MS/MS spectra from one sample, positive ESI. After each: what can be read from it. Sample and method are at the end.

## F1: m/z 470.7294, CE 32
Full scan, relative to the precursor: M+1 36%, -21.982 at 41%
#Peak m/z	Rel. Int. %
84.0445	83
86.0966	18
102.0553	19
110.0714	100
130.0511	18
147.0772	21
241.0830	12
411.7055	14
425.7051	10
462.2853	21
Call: Fragments with one fitting formula: 110.0714 C5H8N3+, 102.0553 C4H8NO2+, 86.0966 C5H12N+, 84.0445 C4H6NO+. It comes off at 391 s.

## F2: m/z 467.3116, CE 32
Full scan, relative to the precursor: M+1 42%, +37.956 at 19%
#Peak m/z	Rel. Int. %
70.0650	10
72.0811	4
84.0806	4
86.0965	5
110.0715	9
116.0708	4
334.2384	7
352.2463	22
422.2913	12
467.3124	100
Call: Neutral losses: CH3NO to 422.2913. Fragments with one fitting formula: 116.0708 C5H10NO2+, 110.0715 C5H8N3+, 86.0965 C5H12N+, 84.0806 C5H10N+, 72.0811 C4H10N+, 70.0650 C4H8N+. It comes off at 394 s.

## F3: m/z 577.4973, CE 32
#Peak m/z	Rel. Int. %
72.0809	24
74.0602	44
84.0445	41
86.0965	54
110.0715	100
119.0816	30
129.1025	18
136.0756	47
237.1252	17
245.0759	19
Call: Fragments with one fitting formula: 136.0756 C8H10NO+, 129.1025 C6H13N2O+, 119.0816 C4H11N2O2+, 110.0715 C5H8N3+, 86.0965 C5H12N+, 84.0445 C4H6NO+, 74.0602 C3H8NO+, 72.0809 C4H10N+. The spectrum may be mixed. It comes off at 400 s.

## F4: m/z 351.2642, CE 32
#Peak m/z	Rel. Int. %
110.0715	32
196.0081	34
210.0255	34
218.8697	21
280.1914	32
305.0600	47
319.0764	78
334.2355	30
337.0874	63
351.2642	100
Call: Composition C20H35N2O3+; not identified further. A better scan would help confirm this. Much of the strong signal is not assigned to this ion. The spectrum may be mixed. It comes off at 399 s.

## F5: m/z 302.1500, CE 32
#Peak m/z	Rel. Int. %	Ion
60.0809	10	C3H10N+
81.0700	15	C6H9+
85.0285	100	C4H5O2+
95.0859	8	C7H11+
99.0805	16	C6H11O+
123.0806	10	C8H11O+
145.0498	9
159.0917	10	C10H11N2+
225.1126	11
285.1232	8	C16H17N2O3+
Call: Likely trp-pro, NC(Cc1c[nH]c2ccccc12)C(=O)N1CCCC1C(=O)O or a close isomer (C16H19N3O3, [M+H]+). Estimated probability 0.80. The spectrum may be mixed. It comes off at 395 s.
Chance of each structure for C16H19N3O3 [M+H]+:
- trp-pro, NC(Cc1c[nH]c2ccccc12)C(=O)N1CCCC1C(=O)O 0.37
- other 0.63

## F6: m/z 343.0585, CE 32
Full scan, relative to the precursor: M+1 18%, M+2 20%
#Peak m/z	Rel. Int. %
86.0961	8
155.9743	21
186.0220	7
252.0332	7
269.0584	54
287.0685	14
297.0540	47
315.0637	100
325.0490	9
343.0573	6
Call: Neutral losses: CO to 315.0637, CH2O2 to 297.0540, C2H2O3 to 269.0584. Fragments with one fitting formula: 86.0961 C5H12N+. It comes off at 398 s.

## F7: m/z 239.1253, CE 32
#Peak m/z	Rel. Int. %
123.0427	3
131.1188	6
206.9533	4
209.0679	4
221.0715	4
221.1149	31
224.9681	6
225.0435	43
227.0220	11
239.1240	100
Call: Reads as siloxane background ion. A better scan would help confirm this. Estimated probability 0.93. The spectrum may be mixed. It comes off at 392 s.

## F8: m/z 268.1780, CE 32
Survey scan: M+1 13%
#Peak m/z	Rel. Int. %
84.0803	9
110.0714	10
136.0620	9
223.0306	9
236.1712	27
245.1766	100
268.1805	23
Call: Fragments with one fitting formula: 136.0620 C5H6N5+, 110.0714 C5H8N3+, 84.0803 C5H10N+. It comes off at 394 s.

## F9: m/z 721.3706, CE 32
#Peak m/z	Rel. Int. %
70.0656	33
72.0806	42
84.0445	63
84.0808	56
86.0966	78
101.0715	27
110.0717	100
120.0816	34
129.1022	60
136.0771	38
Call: Fragments with one fitting formula: 129.1022 C6H13N2O+, 110.0717 C5H8N3+, 101.0715 C4H9N2O+, 86.0966 C5H12N+, 84.0808 C5H10N+, 84.0445 C4H6NO+, 72.0806 C4H10N+, 70.0656 C4H8N+. The spectrum may be mixed. It comes off at 399 s.

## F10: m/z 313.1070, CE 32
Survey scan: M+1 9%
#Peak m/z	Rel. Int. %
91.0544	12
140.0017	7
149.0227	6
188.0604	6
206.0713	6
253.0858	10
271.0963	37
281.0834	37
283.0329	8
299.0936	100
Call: Ion formula probably C18H17O5+. It comes off at 398 s.

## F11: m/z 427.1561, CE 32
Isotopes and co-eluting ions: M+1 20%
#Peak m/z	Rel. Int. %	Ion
150.0776	100	C6H8N5+
295.1150	33	C11H15N6O4+
Call: Tentatively CC(O)C(NC(=O)N(C)c1ncnc2c1ncn2C1OC(CO)C(O)C1O)C(=O)O (C16H22N6O8, [M+H]+). Estimated probability 0.68. It comes off at 396 s.
Chance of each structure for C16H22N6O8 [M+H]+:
- CC(O)C(NC(=O)N(C)c1ncnc2c1ncn2C1OC(CO)C(O)C1O)C(=O)O 0.68
- CN(C(=O)NC1OCC(O)C1O)c1ncnc2c1ncn2C1OC(CO)C(O)C1O 0.04
- CC(O)C(NC(=O)N(C)c1ncnc2c1ncn2C1(CO)OCC(O)C1O)C(=O)O 0.03
- other 0.25

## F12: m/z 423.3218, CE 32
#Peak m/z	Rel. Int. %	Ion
72.0809	78	C4H10N+
187.1080	87	C8H15N2O3+
201.1228	11	C9H17N2O3+
215.1035	18	C9H15N2O4+
236.1628	26
290.2127	17	C18H28NO2+
352.2458	9
403.2292	20
406.2942	18	C24H40NO4+
423.3222	100	C24H43N2O4+ (precursor)
Call: Ion formula probably C24H43N2O4+. Estimated probability 0.80. The spectrum may be mixed. It comes off at 391 s.

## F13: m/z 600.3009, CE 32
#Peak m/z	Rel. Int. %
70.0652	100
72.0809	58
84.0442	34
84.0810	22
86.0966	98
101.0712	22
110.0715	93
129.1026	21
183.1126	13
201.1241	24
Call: Fragments with one fitting formula: 129.1026 C6H13N2O+, 110.0715 C5H8N3+, 101.0712 C4H9N2O+, 86.0966 C5H12N+, 84.0810 C5H10N+, 84.0442 C4H6NO+, 72.0809 C4H10N+, 70.0652 C4H8N+. The spectrum may be mixed. It comes off at 391 s.

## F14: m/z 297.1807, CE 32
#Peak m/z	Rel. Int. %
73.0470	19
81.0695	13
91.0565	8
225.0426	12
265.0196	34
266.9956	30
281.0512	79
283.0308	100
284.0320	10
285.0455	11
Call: Probably not a sample metabolite as such: magnesium adduct ion, MgC17H25N2O+. Estimated probability 0.96. The spectrum may be mixed. It comes off at 400 s.

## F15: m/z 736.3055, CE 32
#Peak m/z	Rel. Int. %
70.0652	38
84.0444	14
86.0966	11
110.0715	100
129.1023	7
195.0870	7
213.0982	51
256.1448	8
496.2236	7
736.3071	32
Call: Fragments with one fitting formula: 129.1023 C6H13N2O+, 110.0715 C5H8N3+, 86.0966 C5H12N+, 84.0444 C4H6NO+, 70.0652 C4H8N+. The spectrum may be mixed. It comes off at 392 s.

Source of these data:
MS platform: Thermo Q Exactive HF-X Orbitrap
Run type: pooled QC
Run details: chromatography: Reversed phase; Acquity UPLC HSS T3 C18 (100 x 2.1mm, 1.8um); material: Seminal plasma
Data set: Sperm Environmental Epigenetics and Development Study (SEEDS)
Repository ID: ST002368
